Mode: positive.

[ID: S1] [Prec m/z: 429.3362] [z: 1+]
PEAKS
199.1485=53.7 "C15H19+"
159.1166=46.6 "C12H15+"
157.1012=42.9 "C12H13+"
149.1327=48.8 "C11H17+"
147.1167=93.3 "C11H15+"
145.1010=89.7 "C11H13+"
135.1168=55.7 "C10H15+"
133.1012=76.4 "C10H13+"
123.1168=50.4 "C9H15+"
121.1013=53.4 "C9H13+"
119.0856=49.7 "C9H11+"
109.1012=75.4 "C8H13+"
107.0855=76.6 "C8H11+"
97.1011=49.1 "C7H13+"
95.0855=100.0 "C7H11+"
83.0856=49.1 "C6H11+"
81.0701=87.9 "C6H9+"
69.0702=76.4 "C5H9+"
-> Ion C28H45O3+, likely [M+H]+ of C28H44O3; structure open. A better scan would help confirm this. Confidence 0.77. Retention time: 318 s.

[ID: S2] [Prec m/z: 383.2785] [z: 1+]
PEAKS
351.2544=7.2 "C21H35O4+ (CH4O lost)"
319.2261=32.8 "C20H31O3+ (C2H8O2 lost)"
291.2315=10.9 "C19H31O2+ (C3H8O3 lost)"
287.2007=4.8 "C19H27O2+ (C3H12O3 lost)"
207.1379=7.5 "C13H19O2+"
133.1011=3.8
131.1066=100.0 "C7H15O2+"
107.0855=4.5 "C8H11+"
101.0961=64.6 "C6H13O+"
97.1012=4.4 "C7H13+"
95.0856=3.5
93.0699=5.6 "C7H9+"
80.9480=12.3
75.0444=6.8 "C3H7O2+"
73.0287=3.8
69.0702=98.1 "C5H9+"
57.0704=5.3 "C4H9+"
55.0547=3.8
-> Ion C22H39O5+, likely [M+H]+ of C22H38O5; structure open. Confidence 0.85. Retention time: 318 s.

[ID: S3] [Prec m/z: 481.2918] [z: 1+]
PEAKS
481.2924=100.0 "precursor"
356.2271=2.6
355.2244=31.9 "C21H32NaO3+"
104.1070=1.7
80.9479=0.9
-> Tentative composition C28H42NaO5+. Likely class: Prenol lipids. Confidence 0.81. Retention time: 319 s.
Chance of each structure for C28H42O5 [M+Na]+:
  Chaxine B, CC(C)C(C)C=CC(C)C1CCC2C(=CC(=O)OC3(C)CCC(O)CC3=O)C(=O)CCC21C 0.11
  not listed 0.89

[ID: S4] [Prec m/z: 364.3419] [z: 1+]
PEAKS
333.2422=87.5
177.1275=9.4
157.1019=18.0
135.0810=22.4
111.1172=22.6 "C8H15+"
109.1011=8.2 "C8H13+"
97.1012=44.6 "C7H13+"
95.0856=10.9 "C7H11+"
85.1013=10.6 "C6H13+"
83.0858=26.7 "C6H11+"
81.0701=9.4 "C6H9+"
80.9484=27.0
75.0443=100.0 "C3H7O2+"
73.0287=17.1 "C3H5O2+"
71.0860=19.9 "C5H11+"
69.0701=40.2 "C5H9+"
57.0704=41.3 "C4H9+"
57.0340=51.1 "C3H5O+"
-> Ion C20H46NO4+, likely [M+NH4]+ of C20H42O4; structure open. Confidence 0.88. Retention time: 320 s.
Chance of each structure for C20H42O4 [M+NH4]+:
  1-O-(2R-methoxy-hexadecyl)-glycerol, CCCCCCCCCCCCCCC(COCC(O)CO)OC 0.52
  3-(1-methoxyhexadecoxy)propane-1,2-diol, CCCCCCCCCCCCCCCC(OC)OCC(O)CO 0.06
  not listed 0.42

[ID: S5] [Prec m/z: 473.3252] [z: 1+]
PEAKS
330.2505=10.3
329.2470=100.0 "C22H33O2+"
231.1377=11.1 "C15H19O2+"
177.1639=9.6 "C13H21+"
163.1484=12.8 "C12H19+"
149.1325=16.9 "C11H17+"
135.1169=14.5 "C10H15+"
127.0751=8.7 "C7H11O2+"
123.1168=15.4 "C9H15+"
121.1011=12.7 "C9H13+"
109.1012=17.2 "C8H13+"
107.0855=11.9 "C8H11+"
97.1012=12.0 "C7H13+"
95.0854=31.6 "C7H11+"
93.0698=8.4 "C7H9+"
83.0855=12.4 "C6H11+"
81.0700=16.3 "C6H9+"
69.0701=18.0 "C5H9+"
-> Ion C29H45O5+, likely [M+H]+ of C29H44O5; structure open. Likely class: Prenol lipids. Confidence 0.78. Retention time: 321 s.

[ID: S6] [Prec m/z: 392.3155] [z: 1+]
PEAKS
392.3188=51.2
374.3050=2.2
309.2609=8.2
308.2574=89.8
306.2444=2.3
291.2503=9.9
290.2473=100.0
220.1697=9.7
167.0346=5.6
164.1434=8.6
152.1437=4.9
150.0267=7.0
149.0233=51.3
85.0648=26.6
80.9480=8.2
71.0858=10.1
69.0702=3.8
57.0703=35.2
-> Small ions: 164.1434 C11H18N+, 71.0858 C5H11+, 57.0703 C4H9+. Retention time: 321 s.

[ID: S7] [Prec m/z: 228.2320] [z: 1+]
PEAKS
228.2321=100.0 "precursor"
163.9650=25.0
145.9545=5.2
142.9911=3.1
141.9836=3.3
134.9624=4.9
119.9750=18.7
118.9673=6.4
117.9593=4.2
116.9518=7.8
97.1013=6.3 "C7H13+"
84.0809=14.5 "C5H10N+"
83.0855=10.6 "C6H11+"
71.0858=3.9 "C5H11+"
70.0654=10.9 "C4H8N+"
69.0702=11.4 "C5H9+"
57.0703=7.1 "C4H9+"
55.0547=9.6 "C4H7+"
-> Ion C14H30NO+, likely [M+H]+ of C14H29NO; structure open. Confidence 0.89. Retention time: 322 s.

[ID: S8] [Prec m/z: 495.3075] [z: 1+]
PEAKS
495.3078=100.0 "precursor"
473.4270=1.0
405.1812=1.0
379.7182=1.1
370.2426=3.7
369.2393=26.8 "C22H34NaO3+"
283.1769=3.3
133.0858=4.2
89.0599=10.5
82.9449=1.6
80.9480=6.5
-> Tentative composition C29H44NaO5+. Confidence 0.51. Retention time: 322 s.

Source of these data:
Source given for the study: environmental samples
MS platform: Q Exactive
Preparation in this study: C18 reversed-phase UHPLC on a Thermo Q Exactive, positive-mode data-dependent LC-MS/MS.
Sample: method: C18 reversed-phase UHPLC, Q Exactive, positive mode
Dataset: EMP 500 Metabolomics
Tags: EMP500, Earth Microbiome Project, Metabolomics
